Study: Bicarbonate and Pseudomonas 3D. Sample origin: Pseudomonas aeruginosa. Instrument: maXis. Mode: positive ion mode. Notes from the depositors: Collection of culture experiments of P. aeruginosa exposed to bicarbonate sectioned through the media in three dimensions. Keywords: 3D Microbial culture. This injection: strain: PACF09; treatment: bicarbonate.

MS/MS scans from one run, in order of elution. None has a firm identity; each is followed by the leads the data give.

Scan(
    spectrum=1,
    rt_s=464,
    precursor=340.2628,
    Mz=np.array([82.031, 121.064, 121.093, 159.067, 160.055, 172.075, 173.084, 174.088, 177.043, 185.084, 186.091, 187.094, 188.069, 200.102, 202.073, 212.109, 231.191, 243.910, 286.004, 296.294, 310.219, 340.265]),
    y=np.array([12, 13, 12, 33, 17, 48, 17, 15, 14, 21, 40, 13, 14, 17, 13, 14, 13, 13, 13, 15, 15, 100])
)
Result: Best ion formula, uncertain: C23H34NO+. Much of the strong signal is not assigned to this ion.

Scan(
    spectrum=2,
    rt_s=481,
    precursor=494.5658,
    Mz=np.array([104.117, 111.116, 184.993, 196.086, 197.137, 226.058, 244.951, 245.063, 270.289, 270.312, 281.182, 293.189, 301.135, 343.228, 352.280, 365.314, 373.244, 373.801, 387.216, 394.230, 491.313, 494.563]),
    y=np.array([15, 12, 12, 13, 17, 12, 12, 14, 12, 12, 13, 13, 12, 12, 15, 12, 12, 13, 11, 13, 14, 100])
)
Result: Best ion formula, uncertain: C34H72N+. Much of the strong signal is not assigned to this ion.

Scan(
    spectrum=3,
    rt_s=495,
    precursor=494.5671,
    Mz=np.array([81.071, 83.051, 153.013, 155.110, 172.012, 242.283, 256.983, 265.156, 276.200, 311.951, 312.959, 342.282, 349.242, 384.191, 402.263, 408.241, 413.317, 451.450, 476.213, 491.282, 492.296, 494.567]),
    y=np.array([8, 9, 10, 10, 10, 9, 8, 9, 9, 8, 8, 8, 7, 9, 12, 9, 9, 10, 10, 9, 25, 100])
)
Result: Best ion formula, uncertain: C34H72N+.

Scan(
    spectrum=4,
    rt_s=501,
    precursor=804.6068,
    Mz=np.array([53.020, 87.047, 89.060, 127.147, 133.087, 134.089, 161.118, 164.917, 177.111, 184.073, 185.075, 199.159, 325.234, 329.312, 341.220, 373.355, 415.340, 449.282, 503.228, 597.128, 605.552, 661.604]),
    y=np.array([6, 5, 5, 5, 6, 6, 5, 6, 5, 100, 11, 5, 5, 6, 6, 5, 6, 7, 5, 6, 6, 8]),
    assignment=["", "", "", "C9H19+", "", "", "", "", "", "C5H15NO4P+", "", "", "", "", "", "", "C24H47O5+", "", "", "", "", ""]
)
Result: Tentatively the lipid PC 36:1;O (C44H86NO9P, [M+H]+). This scan alone may not settle the call.

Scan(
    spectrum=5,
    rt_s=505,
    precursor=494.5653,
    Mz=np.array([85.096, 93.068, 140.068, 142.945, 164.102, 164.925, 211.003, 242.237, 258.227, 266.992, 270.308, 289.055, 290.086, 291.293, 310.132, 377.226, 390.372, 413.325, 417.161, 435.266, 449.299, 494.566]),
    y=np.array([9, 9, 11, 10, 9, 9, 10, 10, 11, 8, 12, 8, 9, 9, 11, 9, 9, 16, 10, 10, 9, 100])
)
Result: Best ion formula, uncertain: C34H72N+. This scan alone may not settle the call.

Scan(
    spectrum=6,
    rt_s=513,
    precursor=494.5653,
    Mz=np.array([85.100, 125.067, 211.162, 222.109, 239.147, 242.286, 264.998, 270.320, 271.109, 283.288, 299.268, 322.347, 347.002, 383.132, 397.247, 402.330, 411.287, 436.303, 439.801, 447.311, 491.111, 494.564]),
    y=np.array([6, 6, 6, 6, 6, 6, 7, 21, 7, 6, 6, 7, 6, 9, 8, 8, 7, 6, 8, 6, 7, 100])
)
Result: Best ion formula, uncertain: C34H72N+.

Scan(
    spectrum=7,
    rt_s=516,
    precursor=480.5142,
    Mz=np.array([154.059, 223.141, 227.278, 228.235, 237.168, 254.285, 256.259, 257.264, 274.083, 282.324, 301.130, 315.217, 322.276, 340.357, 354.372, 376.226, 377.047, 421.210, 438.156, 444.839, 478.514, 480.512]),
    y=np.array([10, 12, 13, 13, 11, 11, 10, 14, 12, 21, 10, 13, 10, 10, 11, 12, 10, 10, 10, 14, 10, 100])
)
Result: Best ion formula, uncertain: C32H66NO+. This scan alone may not settle the call. Much of the strong signal is not assigned to this ion.

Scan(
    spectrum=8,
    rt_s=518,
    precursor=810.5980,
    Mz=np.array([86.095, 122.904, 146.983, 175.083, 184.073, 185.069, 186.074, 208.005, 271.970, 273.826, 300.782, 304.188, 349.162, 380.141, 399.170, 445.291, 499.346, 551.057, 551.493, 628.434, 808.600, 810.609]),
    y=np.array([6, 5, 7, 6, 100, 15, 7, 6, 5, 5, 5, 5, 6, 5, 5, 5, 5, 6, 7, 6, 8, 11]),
    assignment=["", "", "", "", "C5H15NO4P+", "C8H11NO4+•", "", "", "", "", "", "", "", "", "C23H28O4P+", "", "", "", "", "C34H63NO7P+", "", ""]
)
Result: Probably PC 38:4, C46H84NO8P, as [M+H]+.

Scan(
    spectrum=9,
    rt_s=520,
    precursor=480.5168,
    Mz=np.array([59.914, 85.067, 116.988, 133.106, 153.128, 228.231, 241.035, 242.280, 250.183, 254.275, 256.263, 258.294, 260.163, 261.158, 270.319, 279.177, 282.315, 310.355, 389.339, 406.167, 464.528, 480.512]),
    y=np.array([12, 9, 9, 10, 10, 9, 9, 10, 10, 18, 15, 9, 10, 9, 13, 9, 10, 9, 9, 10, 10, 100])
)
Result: Best ion formula, uncertain: C32H66NO+. This scan alone may not settle the call.

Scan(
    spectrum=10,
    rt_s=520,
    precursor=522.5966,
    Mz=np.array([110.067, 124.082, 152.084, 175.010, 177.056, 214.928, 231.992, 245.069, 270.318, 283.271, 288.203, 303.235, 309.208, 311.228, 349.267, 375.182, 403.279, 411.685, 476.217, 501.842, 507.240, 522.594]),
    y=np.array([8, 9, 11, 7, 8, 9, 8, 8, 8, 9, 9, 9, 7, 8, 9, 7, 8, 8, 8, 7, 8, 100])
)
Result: Best ion formula, uncertain: C36H76N+.

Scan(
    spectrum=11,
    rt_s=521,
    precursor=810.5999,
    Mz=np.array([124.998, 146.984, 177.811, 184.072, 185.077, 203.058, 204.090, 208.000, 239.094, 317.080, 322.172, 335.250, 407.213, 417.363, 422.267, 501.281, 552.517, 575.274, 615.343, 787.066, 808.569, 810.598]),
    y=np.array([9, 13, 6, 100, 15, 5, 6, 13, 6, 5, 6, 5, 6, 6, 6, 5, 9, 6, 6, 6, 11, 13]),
    assignment=["", "C4H4O4P+", "", "C5H15NO4P+", "", "", "", "C5H7NO6P+", "", "", "", "", "", "", "", "", "C38H66NO+", "", "", "", "", "C46H85NO8P+ precursor"]
)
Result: C46H85NO8P+; most likely C46H84NO8P as [M+H]+. No structure assigned.

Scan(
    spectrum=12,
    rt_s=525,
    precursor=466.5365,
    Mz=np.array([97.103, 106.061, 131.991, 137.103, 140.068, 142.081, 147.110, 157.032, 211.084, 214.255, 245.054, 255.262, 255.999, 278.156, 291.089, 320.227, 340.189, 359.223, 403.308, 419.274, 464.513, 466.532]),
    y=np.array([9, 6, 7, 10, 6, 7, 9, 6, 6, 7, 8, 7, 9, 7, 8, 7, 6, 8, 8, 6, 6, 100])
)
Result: Best ion formula, uncertain: C32H68N+. This scan alone may not settle the call.

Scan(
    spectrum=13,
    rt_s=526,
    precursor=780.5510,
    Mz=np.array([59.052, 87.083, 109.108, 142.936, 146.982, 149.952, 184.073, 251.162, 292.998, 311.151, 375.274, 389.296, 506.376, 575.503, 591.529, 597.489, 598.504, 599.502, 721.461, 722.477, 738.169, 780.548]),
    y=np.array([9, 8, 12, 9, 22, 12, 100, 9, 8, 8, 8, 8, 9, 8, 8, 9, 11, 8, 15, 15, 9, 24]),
    assignment=["", "", "", "", "", "", "C5H15NO4P+", "C15H23O3+", "", "", "", "", "C30H53NO3P+", "C37H67O4+", "", "", "", "C39H67O4+", "", "C40H69NO8P+", "", "C44H79NO8P+ precursor"]
)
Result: Probably PC 36:5, C44H78NO8P, as [M+H]+.

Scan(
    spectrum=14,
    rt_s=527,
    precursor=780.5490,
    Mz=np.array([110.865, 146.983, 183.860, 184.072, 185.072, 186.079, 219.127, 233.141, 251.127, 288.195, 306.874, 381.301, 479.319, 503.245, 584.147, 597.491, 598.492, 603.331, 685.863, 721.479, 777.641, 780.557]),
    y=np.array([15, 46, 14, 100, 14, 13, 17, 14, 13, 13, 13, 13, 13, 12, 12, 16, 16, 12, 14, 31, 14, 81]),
    assignment=["", "C4H4O4P+", "", "C5H15NO4P+", "", "", "C13H17NO2+•", "C14H19NO2+•", "C14H19O4+", "C18H26NO2+", "", "C23H41O4+", "C27H46NO4P+•", "", "", "", "C35H69NO4P+", "", "", "C41H70O8P+", "", "C44H79NO8P+ precursor"]
)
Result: Tentatively the lipid PC 36:5 (C44H78NO8P, [M+H]+). This scan alone may not settle the call.

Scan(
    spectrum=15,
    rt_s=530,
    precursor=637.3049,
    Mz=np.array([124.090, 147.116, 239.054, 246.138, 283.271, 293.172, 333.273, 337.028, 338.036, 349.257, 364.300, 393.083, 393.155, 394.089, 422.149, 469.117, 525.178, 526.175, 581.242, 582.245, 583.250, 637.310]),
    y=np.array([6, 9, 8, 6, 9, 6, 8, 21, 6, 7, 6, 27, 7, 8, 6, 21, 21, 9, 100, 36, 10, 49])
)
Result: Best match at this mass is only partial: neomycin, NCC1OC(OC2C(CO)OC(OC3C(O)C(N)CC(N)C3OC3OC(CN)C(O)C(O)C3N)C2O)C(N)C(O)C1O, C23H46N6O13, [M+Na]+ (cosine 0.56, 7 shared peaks). No formula scored well. Mass differences fit C4H8 to 581.242.
